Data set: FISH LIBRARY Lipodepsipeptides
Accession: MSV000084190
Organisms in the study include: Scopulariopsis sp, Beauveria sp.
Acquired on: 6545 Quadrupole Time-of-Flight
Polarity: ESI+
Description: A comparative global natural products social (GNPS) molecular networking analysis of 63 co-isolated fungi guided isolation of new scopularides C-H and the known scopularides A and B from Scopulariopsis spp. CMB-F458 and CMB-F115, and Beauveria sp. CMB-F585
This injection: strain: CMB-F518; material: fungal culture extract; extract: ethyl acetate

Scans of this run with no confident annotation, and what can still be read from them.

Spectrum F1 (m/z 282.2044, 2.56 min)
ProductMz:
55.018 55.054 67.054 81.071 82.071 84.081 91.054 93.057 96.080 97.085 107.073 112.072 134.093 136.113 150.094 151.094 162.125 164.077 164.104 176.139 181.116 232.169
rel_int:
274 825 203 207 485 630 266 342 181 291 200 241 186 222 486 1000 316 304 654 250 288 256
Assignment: Small ions: 136.113 C9H14N+, 84.081 C5H10N+, 81.071 C6H9+, 55.054 C4H7+, 55.018 C3H3O+. Possible markers: 84.081 (lysine or pipecolate immonium). No confident formula. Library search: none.

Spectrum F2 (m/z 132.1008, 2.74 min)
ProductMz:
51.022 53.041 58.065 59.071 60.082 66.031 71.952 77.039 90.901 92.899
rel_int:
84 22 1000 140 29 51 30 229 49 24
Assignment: Ion formula C6H14NO2+; adduct and structure open. This scan alone may not settle the call. Confidence 0.98.
Assigned peaks: 51.022: C4H3+; 58.065: C3H8N+
Structure candidates, most likely first: 26% Alanine betaine, CC(C(=O)[O-])[N+](C)(C)C as [M+H]+; 5% (2-methoxy-2-oxoethyl)-trimethylazanium, COC(=O)C[N+](C)(C)C as [M]+; 4% Beta-alanine betaine, C[N+](C)(C)CCC(=O)[O-] as [M+H]+; 3% (3-hydroxy-2-oxopropyl)-trimethylazanium, C[N+](C)(C)CC(=O)CO as [M]+; 62% something else

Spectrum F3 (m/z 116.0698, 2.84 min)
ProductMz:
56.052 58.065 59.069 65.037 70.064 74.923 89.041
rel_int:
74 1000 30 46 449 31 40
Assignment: [M+H]+ of C5H9NO2, probably Proline, O=C(O)C1CCCN1. Confidence 0.77.
Assigned peaks: 58.065: C3H8N+; 70.064: C4H8N+ pyrrolinium (proline/pyrrolidine immonium)
Structure candidates for C5H9NO2 [M+H]+, most likely first: 77% Proline, O=C(O)C1CCCN1; 4% C[N+]1(C)CC1C(=O)[O-] (in silico); 19% something else

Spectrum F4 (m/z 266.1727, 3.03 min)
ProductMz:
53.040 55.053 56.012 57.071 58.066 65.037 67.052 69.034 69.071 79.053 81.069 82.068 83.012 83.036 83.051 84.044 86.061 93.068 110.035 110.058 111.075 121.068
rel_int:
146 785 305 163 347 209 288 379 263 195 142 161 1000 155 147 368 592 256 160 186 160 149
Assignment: Ion formula probably C15H24NO3+. Confidence 0.84.
Assigned peaks: 53.040: C4H5+; 55.053: C4H7+; 56.012: C2H2NO+; 57.071: C4H9+; 58.066: C3H8N+; 65.037: C5H5+; 69.034: C4H5O+; 69.071: C5H9+; 79.053: C6H7+; 81.069: C6H9+; 83.012: C4H3O2+; 84.044: C4H6NO+; 86.061: C4H8NO+; 93.068: C7H9+; 110.058: C6H8NO+

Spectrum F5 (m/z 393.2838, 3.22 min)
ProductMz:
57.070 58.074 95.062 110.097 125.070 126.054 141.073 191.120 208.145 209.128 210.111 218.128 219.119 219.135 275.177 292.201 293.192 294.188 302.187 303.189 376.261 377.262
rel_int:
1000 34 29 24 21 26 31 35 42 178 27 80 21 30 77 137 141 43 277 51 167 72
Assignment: [M+NH4]+ of C21H33N3O3, probably CC(C)(C)C(=O)Nc1cc(NC(=O)C(C)(C)C)cc(NC(=O)C(C)(C)C)c1. Confidence 0.70.
Assigned peaks: 57.070: C4H9+ (*C(C)(C)C); 208.145: C11H18N3O+; 209.128: C11H17N2O2+; 218.128: C12H16N3O+; 275.177: C16H23N2O2+ (*c1cc(NC(=O)C(C)(C)C)cc(NC(=O)C(C)(C)C)c1); 292.201: C16H26N3O2+ (*Nc1cc(NC(=O)C(C)(C)C)cc(NC(=O)C(C)(C)C)c1); 376.261: C21H34N3O3+
Structure candidates for C21H33N3O3 [M+NH4]+, most likely first: 70% CC(C)(C)C(=O)Nc1cc(NC(=O)C(C)(C)C)cc(NC(=O)C(C)(C)C)c1; 4% CC(C)(C)C(=O)Nc1cccc(NC(=O)C(C)(C)C)c1NC(=O)C(C)(C)C; 26% something else

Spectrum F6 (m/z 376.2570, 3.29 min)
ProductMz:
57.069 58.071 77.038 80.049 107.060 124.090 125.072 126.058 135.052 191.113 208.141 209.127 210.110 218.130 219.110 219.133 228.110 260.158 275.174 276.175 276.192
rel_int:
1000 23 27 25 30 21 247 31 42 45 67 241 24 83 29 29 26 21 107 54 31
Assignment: [M+H]+ of C21H33N3O3; best candidate, uncertain: CC(C)(C)C(=O)Nc1cc(NC(=O)C(C)(C)C)cc(NC(=O)C(C)(C)C)c1. Class: Benzene and substituted derivatives. Confidence 0.68.
Assigned peaks: 57.069: C4H9+; 125.072: C6H9N2O+; 209.127: C11H17N2O2+; 275.174: C16H23N2O2+; 276.175: C20H22N+
Structure candidates for C21H33N3O3 [M+H]+, most likely first: 68% CC(C)(C)C(=O)Nc1cc(NC(=O)C(C)(C)C)cc(NC(=O)C(C)(C)C)c1; 32% something else

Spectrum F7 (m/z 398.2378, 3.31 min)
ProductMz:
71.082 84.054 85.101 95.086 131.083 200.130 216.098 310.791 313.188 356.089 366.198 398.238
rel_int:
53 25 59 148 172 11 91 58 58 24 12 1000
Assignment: [M+Na]+ of C21H33N3O3, probably CC(C)(C)C(=O)Nc1cc(NC(=O)C(C)(C)C)cc(NC(=O)C(C)(C)C)c1. Another ion of the same compound would help confirm this. Confidence 0.70.
Assigned peaks: 85.101: C6H13+; 95.086: C7H11+; 216.098: C11H15NNaO2+; 398.238: C21H33N3NaO3+ precursor

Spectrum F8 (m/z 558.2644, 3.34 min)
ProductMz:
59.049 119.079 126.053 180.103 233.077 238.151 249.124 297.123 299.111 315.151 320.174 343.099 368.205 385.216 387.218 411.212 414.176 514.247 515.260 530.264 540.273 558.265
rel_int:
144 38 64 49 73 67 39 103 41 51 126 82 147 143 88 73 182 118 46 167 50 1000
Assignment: Losses from the precursor: HNCO to 515.260. Small ions: 119.079 C4H11N2O2+, 59.049 C3H7O+. No confident formula. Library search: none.

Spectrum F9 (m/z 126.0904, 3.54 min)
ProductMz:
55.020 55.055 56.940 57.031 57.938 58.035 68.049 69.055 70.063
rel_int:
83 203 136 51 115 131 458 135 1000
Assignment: Ion C7H12NO+, likely [M+H]+ of C7H11NO; structure open. This scan alone may not settle the call. Confidence 0.90.
Assigned peaks: 55.055: C4H7+; 68.049: C4H6N+; 70.063: C4H8N+
Structure candidates for C7H11NO [M+H]+, most likely first: 34% 2-Ethyl-4,5-dimethyloxazole, CCc1nc(C)c(C)o1; 3% 2-pyrrolidin-2-ylprop-2-enal, C=C(C=O)C1CCCN1; 3% CCCc1nc(C)co1; 60% something else

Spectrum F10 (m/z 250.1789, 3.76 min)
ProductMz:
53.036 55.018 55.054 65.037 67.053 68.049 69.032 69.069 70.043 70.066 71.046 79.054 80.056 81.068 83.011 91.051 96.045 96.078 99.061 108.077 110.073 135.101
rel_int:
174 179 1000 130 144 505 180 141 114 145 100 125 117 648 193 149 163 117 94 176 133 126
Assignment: Ion formula probably C15H24NO2+. Confidence 0.88.
Assigned peaks: 55.018: C3H3O+; 55.054: C4H7+; 65.037: C5H5+; 67.053: C5H7+; 68.049: C4H6N+; 69.032: C4H5O+; 69.069: C5H9+; 70.066: C4H8N+; 79.054: C6H7+; 81.068: C6H9+; 83.011: C4H3O2+; 96.045: C5H6NO+
Structure candidates for C15H23NO2 [M+H]+, most likely first: 14% 1-(2,3-dihydro-1H-pyrrol-1-yl)-2-methyldec-8-ene-1,3-dione, CC=CCCCCC(=O)C(C)C(=O)N1C=CCC1; 7% CC=CCCCCC1=C(C)C(=O)N2CCCC2O1; 4% nupharidine, CC1CCC2C(C)CCC(c3ccoc3)[N+]2([O-])C1; 75% something else

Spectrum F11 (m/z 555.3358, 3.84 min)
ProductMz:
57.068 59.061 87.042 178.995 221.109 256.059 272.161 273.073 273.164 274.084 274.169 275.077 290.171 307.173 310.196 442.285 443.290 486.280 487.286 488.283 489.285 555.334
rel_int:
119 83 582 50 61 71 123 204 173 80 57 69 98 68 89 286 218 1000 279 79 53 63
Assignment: Small ions: 87.042 C4H7O2+, 59.061 C2H7N2+, 57.068 C4H9+. No confident formula. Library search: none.

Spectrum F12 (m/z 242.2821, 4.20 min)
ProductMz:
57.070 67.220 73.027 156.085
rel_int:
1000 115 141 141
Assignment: Ion formula C16H36N+; adduct and structure open. Confidence 1.00.
Assigned peaks: 57.070: C4H9+

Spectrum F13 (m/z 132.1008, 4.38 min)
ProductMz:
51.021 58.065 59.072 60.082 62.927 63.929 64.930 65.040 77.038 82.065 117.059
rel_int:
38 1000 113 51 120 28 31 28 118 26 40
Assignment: Ion formula C6H14NO2+; adduct and structure open. This scan alone may not settle the call. Confidence 0.98.
Assigned peaks: 58.065: C3H8N+; 60.082: C3H10N+
Structure candidates, most likely first: 30% Alanine betaine, CC(C(=O)[O-])[N+](C)(C)C as [M+H]+; 6% (2-methoxy-2-oxoethyl)-trimethylazanium, COC(=O)C[N+](C)(C)C as [M]+; 4% Beta-alanine betaine, C[N+](C)(C)CCC(=O)[O-] as [M+H]+; 3% (3-hydroxy-2-oxopropyl)-trimethylazanium, C[N+](C)(C)CC(=O)CO as [M]+; 57% something else

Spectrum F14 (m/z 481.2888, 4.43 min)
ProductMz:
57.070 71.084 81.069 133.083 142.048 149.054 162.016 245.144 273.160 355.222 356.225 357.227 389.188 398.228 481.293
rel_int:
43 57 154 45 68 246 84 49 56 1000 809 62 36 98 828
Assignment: Ion C28H42NaO5+, likely [M+Na]+ of C28H42O5; structure open. This scan alone may not settle the call. Confidence 0.74.
Assigned peaks: 57.070: C4H9+; 71.084: C5H11+; 81.069: C6H9+; 481.293: C28H42NaO5+ precursor
Structure candidates for C28H42O5 [M+Na]+, most likely first: 29% Chaxine B, CC(C)C(C)C=CC(C)C1CCC2C(=CC(=O)OC3(C)CCC(O)CC3=O)C(=O)CCC21C; 71% something else

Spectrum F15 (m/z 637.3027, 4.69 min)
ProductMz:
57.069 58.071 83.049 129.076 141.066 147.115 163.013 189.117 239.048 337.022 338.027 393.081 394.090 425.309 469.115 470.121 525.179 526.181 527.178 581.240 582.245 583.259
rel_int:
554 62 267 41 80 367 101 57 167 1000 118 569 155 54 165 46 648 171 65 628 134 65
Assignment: Ion formula probably C33H51O8P2+. Confidence 0.58.
Assigned peaks: 57.069: C4H9+; 83.049: C5H7O+; 141.066: C4H14O3P+; 147.115: C11H15+; 163.013: C5H8O4P+; 393.081: C15H23O8P2+; 469.115: C21H27O8P2+; 525.179: C25H35O8P2+; 581.240: C29H43O8P2+; 583.259: C29H45O8P2+
Structure candidates for C33H50O8P2 [M+H]+, most likely first: 47% CC(C)(C)c1ccc(OP2(=O)OCC3(CO2)COP(=O)(Oc2ccc(C(C)(C)C)cc2C(C)(C)C)OC3)c(C(C)(C)C)c1; 53% something else
